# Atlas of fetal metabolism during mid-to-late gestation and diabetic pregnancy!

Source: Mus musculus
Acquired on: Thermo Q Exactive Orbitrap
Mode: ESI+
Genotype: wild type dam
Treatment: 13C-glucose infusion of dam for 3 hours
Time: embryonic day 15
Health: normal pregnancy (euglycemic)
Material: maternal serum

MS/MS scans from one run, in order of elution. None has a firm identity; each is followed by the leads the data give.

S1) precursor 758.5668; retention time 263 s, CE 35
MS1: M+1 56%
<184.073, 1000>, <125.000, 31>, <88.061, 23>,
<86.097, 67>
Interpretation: Probably PC 34:2, C42H80NO8P, as [M+H]+. Confidence 0.89.
Fragment ions: m/z 86.097 C5H12N+; m/z 184.073 C5H15NO4P+

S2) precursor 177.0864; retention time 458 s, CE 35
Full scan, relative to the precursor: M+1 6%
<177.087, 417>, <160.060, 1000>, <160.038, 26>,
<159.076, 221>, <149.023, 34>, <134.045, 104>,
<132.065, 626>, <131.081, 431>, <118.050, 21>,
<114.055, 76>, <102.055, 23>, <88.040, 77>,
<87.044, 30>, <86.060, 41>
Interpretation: Tentatively 2-[2-aminoethyl(carboxymethyl)amino]acetic acid, NCCN(CC(=O)O)CC(=O)O (C6H12N2O4, [M+H]+). Class: Carboxylic acids and derivatives. Confidence 0.70.
Fragment ions: m/z 86.060 C4H8NO+ (C2H5NO3 lost); m/z 88.040 C3H6NO2+ (C3H7NO2 lost); m/z 114.055 C5H8NO2+ (CH5NO2 lost); m/z 131.081 C5H11N2O2+ (CH2O2 lost); m/z 132.065 C5H10NO3+ (CH3NO lost); m/z 134.045 C4H8NO4+ (C2H5N lost); m/z 159.076 C6H11N2O3+ (H2O lost); m/z 160.060 C6H10NO4+ (NH3 lost); m/z 177.087 precursor
Chance of each structure for C6H12N2O4 [M+H]+: 2-[2-aminoethyl(carboxymethyl)amino]acetic acid, NCCN(CC(=O)O)CC(=O)O 0.70; Ethylenediaminediacetic acid, O=C(O)CNCCNCC(=O)O 0.04; other 0.26

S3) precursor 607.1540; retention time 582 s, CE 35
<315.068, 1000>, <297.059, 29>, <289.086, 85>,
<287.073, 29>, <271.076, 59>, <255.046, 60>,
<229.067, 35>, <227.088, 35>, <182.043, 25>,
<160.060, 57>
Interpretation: Formula candidates: C30H27N2O12+ (80% of fragment height). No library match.

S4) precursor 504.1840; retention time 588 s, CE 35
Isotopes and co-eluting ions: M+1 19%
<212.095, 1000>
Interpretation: Formula candidates: C17H34N3O12S+ (100% of fragment height). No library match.

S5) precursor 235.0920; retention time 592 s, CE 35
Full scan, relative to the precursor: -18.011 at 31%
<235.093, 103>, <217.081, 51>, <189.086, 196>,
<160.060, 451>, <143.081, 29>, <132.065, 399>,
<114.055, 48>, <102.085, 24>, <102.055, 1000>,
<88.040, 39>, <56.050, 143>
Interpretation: [M+H]+ of C8H14N2O6, probably Ethylenediaminetriacetic acid, O=C(O)CNCCN(CC(=O)O)CC(=O)O. Class: Carboxylic acids and derivatives. Confidence 0.71.
Fragment ions: m/z 56.050 C3H6N+; m/z 102.055 C4H8NO2+ (*CCNCC(=O)O); m/z 114.055 C5H8NO2+; m/z 132.065 C5H10NO3+; m/z 160.060 C6H10NO4+ (*CCN(CC(=O)O)CC(=O)O); m/z 189.086 C7H13N2O4+ (CH2O2 lost); m/z 217.081 C8H13N2O5+ (H2O lost); m/z 235.093 precursor
Chance of each structure for C8H14N2O6 [M+H]+: Ethylenediaminetriacetic acid, O=C(O)CNCCN(CC(=O)O)CC(=O)O 0.71; other 0.29

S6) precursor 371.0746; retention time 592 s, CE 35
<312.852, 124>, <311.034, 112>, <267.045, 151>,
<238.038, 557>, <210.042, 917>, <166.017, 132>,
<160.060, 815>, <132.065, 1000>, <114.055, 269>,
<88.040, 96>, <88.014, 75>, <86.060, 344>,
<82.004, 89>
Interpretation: Best ion formula, uncertain: C11H19N2O10S+. Class: Carboxylic acids and derivatives. Confidence 0.66.
Fragment ions: m/z 86.060 C4H8NO+; m/z 88.040 C3H6NO2+; m/z 114.055 C5H8NO2+; m/z 132.065 C5H10NO3+; m/z 160.060 C6H10NO4+; m/z 166.017 C4H8NO4S+; m/z 210.042 C6H12NO5S+; m/z 238.038 C7H12NO6S+; m/z 267.045 C7H11N2O9+
Chance of each structure for C11H18N2O10S [M+H]+: O=C(O)CN(CCN(CC(=O)O)CC(=O)CS(=O)(=O)O)CC(=O)O (in silico) 0.17; other 0.83

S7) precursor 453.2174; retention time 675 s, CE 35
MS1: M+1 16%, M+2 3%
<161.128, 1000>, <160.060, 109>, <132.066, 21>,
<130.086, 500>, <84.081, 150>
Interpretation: By mass alone: 84.081 C5H10N+. Formula candidates: C17H33N4O10+ (77% of fragment height). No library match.

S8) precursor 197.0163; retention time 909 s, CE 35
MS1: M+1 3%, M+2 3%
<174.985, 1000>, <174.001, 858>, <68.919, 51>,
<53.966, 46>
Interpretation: Reads as inorganic or metal-containing ion. Confidence 0.65.
